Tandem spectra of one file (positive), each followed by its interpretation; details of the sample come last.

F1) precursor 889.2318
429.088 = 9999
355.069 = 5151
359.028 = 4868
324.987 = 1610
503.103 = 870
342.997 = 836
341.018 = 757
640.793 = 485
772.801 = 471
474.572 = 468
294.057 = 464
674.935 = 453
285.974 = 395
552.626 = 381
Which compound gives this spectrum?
Reads as siloxane background ion. Estimated probability 0.95. Elutes at 9.6 min.

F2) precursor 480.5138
480.514 = 9999 (C32H66NO+ (precursor))
256.264 = 3979 (C16H34NO+)
257.267 = 597
312.326 = 400 (C20H42NO+)
242.284 = 265 (C16H36N+)
326.342 = 231 (C21H44NO+)
298.311 = 211 (C19H40NO+)
313.330 = 86
340.357 = 85
What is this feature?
[M+H]+ of C32H65NO; a weak lead is N-hexadecylhexadecanamide, CCCCCCCCCCCCCCCCNC(=O)CCCCCCCCCCCCCCC or something close to it. Class: Fatty Acyls. Estimated probability 0.65. Elutes at 10.4 min.
Possible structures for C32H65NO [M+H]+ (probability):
N-hexadecylhexadecanamide, CCCCCCCCCCCCCCCCNC(=O)CCCCCCCCCCCCCCC (0.65)
something else (0.35)

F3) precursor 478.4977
240.268 = 9999 (C16H34N+)
268.300 = 4799 (C18H38N+)
241.272 = 1747
269.303 = 926
256.263 = 391
478.498 = 378 (C32H64NO+ (precursor))
Best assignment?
C32H64NO+; most likely C32H63NO as [M+H]+. No structure assigned. Estimated probability 0.79. Elutes at 9.7 min.
Possible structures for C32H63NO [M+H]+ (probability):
N-[(Z)-hexadec-9-enyl]hexadecanamide, CCCCCCC=CCCCCCCCCNC(=O)CCCCCCCCCCCCCCC (0.44)
N-[(Z)-octadec-9-enyl]tetradecanamide, CCCCCCCCC=CCCCCCCCCNC(=O)CCCCCCCCCCCCC (0.16)
something else (0.40)

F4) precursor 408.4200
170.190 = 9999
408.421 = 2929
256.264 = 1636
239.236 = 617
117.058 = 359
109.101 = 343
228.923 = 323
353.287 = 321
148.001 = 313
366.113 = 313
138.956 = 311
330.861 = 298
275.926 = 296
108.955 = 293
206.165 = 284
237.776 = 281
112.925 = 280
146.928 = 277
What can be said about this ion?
Tentative formulas, best first: C27H54NO+ 0.56. If right, neutral C27H53NO, [M+H]+. Assuming C27H54NO+: assigned ions: 256.264 C16H34NO+, 239.236 C16H31O+, 170.190 C11H24N+. Elutes at 10.0 min.

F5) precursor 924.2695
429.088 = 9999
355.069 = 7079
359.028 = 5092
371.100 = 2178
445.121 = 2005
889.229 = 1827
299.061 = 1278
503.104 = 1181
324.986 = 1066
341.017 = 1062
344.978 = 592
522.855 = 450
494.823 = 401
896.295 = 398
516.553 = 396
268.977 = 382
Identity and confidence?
Reads as siloxane background ion. Estimated probability 0.95. Elutes at 9.6 min.

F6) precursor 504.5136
266.284 = 9999 (C18H36N+)
267.288 = 2109
256.264 = 1626 (C16H34NO+)
257.267 = 260
504.514 = 201 (C34H66NO+ (precursor))
Annotation?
[M+H]+ of C34H65NO; a weak lead is N-[(9Z,12Z)-octadeca-9,12-dienyl]hexadecanamide, CCCCCC=CCC=CCCCCCCCCNC(=O)CCCCCCCCCCCCCCC or something close to it. Estimated probability 0.65. Elutes at 10.2 min.
Possible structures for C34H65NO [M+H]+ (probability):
N-[(9Z,12Z)-octadeca-9,12-dienyl]hexadecanamide, CCCCCC=CCC=CCCCCCCCCNC(=O)CCCCCCCCCCCCCCC (0.65)
something else (0.35)

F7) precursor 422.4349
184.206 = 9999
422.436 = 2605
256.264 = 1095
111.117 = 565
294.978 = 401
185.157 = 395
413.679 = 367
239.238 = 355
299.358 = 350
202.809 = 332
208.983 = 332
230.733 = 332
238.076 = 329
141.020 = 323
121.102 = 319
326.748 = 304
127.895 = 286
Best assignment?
Tentative formulas, best first: C28H56NO+ 0.35. Elutes at 10.0 min.

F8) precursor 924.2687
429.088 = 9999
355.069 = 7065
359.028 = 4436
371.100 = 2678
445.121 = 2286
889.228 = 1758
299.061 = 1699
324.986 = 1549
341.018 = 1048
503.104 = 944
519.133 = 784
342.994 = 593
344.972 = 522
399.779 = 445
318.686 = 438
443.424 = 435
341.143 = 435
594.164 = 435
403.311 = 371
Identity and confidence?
Reads as siloxane background ion. Estimated probability 0.95. Elutes at 9.6 min.

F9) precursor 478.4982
240.269 = 9999 (C16H34N+)
268.300 = 2385 (C18H38N+)
241.272 = 1661
269.303 = 477
256.263 = 381
Best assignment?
C32H64NO+; most likely C32H63NO as [M+H]+. No structure assigned. Estimated probability 0.79. Elutes at 9.9 min.
Possible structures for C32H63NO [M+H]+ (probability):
N-[(Z)-hexadec-9-enyl]hexadecanamide, CCCCCCC=CCCCCCCCCNC(=O)CCCCCCCCCCCCCCC (0.44)
N-[(Z)-octadec-9-enyl]tetradecanamide, CCCCCCCCC=CCCCCCCCCNC(=O)CCCCCCCCCCCCC (0.16)
something else (0.40)

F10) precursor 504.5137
266.284 = 9999 (C18H36N+)
267.288 = 2087
256.264 = 1612 (C16H34NO+)
257.267 = 268
Which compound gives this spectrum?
[M+H]+ of C34H65NO; a weak lead is N-[(9Z,12Z)-octadeca-9,12-dienyl]hexadecanamide, CCCCCC=CCC=CCCCCCCCCNC(=O)CCCCCCCCCCCCCCC or something close to it. Estimated probability 0.65. Elutes at 10.1 min.
Possible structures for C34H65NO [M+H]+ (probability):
N-[(9Z,12Z)-octadeca-9,12-dienyl]hexadecanamide, CCCCCC=CCC=CCCCCCCCCNC(=O)CCCCCCCCCCCCCCC (0.65)
something else (0.35)

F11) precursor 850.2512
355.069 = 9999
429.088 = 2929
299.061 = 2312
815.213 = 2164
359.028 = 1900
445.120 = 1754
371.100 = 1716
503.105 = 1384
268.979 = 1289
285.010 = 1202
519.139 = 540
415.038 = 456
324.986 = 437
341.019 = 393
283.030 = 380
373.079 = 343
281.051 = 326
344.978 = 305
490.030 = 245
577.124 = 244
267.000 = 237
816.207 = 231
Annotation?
Reads as siloxane background ion. Estimated probability 0.95. Elutes at 10.0 min.

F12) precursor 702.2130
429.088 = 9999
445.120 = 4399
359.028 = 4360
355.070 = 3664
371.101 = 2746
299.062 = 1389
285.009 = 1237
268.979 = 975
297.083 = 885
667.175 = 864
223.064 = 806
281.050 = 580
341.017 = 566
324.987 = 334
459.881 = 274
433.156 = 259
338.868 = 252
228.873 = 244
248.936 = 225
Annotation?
Reads as siloxane background ion. Estimated probability 0.95. Elutes at 9.8 min.

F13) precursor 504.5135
266.284 = 9999 (C18H36N+)
267.287 = 2079
256.264 = 1462 (C16H34NO+)
268.298 = 316
257.267 = 214
Annotation?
[M+H]+ of C34H65NO; a weak lead is N-[(9Z,12Z)-octadeca-9,12-dienyl]hexadecanamide, CCCCCC=CCC=CCCCCCCCCNC(=O)CCCCCCCCCCCCCCC or something close to it. Estimated probability 0.65. Elutes at 10.3 min.
Possible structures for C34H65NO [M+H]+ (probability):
N-[(9Z,12Z)-octadeca-9,12-dienyl]hexadecanamide, CCCCCC=CCC=CCCCCCCCCNC(=O)CCCCCCCCCCCCCCC (0.65)
something else (0.35)

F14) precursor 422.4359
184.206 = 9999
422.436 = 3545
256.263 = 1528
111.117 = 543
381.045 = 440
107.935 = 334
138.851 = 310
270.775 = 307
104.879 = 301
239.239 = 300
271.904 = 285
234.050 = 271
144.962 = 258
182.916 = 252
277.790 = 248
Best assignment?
Tentative formulas, best first: C28H56NO+ 0.66. If right, neutral C28H55NO, [M+H]+. Assuming C28H56NO+: main product ions: 256.263 C16H34NO+, 184.206 C12H26N+, 111.117 C8H15+. Elutes at 10.2 min.

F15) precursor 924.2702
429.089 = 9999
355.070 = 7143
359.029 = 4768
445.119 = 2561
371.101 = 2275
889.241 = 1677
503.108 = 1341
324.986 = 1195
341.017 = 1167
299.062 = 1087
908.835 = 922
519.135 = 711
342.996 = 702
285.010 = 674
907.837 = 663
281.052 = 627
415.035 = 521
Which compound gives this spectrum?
Reads as siloxane background ion. Estimated probability 0.95. Elutes at 9.7 min.

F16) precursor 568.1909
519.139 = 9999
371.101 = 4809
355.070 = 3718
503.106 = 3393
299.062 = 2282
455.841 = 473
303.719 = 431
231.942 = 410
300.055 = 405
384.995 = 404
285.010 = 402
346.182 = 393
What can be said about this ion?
Reads as siloxane background ion. A better scan would help confirm this. Estimated probability 0.93. Elutes at 9.7 min.

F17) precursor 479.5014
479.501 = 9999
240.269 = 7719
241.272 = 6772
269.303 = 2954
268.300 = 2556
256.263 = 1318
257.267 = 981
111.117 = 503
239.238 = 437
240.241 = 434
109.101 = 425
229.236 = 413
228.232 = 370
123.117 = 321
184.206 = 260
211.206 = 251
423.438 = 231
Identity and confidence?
C32H64NO+; most likely C32H63NO as [M+H]+. No structure assigned. What was isolated is the M+1 isotope of that ion. Estimated probability 0.73. Elutes at 9.7 min.

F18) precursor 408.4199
170.190 = 9999 (C11H24N+)
408.419 = 2998 (C27H54NO+ (precursor))
256.265 = 1152
178.117 = 448
235.281 = 443
347.015 = 425
260.215 = 399
152.015 = 397
222.228 = 391
102.972 = 371
264.775 = 371
145.029 = 365
186.022 = 358
Annotation?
Ion formula probably C27H54NO+. A better scan would help confirm this. Estimated probability 0.89. Elutes at 10.3 min.

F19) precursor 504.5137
266.284 = 9999 (C18H36N+)
267.288 = 2004
256.264 = 1474 (C16H34NO+)
257.267 = 254
268.298 = 215
Identity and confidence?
[M+H]+ of C34H65NO; a weak lead is N-[(9Z,12Z)-octadeca-9,12-dienyl]hexadecanamide, CCCCCC=CCC=CCCCCCCCCNC(=O)CCCCCCCCCCCCCCC or something close to it. Estimated probability 0.65. Elutes at 10.0 min.
Possible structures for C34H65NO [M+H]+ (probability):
N-[(9Z,12Z)-octadeca-9,12-dienyl]hexadecanamide, CCCCCC=CCC=CCCCCCCCCNC(=O)CCCCCCCCCCCCCCC (0.65)
something else (0.35)

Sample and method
Sample origin: Cyanobacteria
Mass spectrometer: LTQ Orbitrap Elite
Preparation in this study: LTQ Orbitrap Elite, high-resolution Orbitrap readout; targeted and DDA MS2 and MS3 with HCD and CID fragmentation.
Run type: standard
Method: DDA MS3
Material: toronamide
Study: Toronamide high-resolution MS2 and MS3
Repository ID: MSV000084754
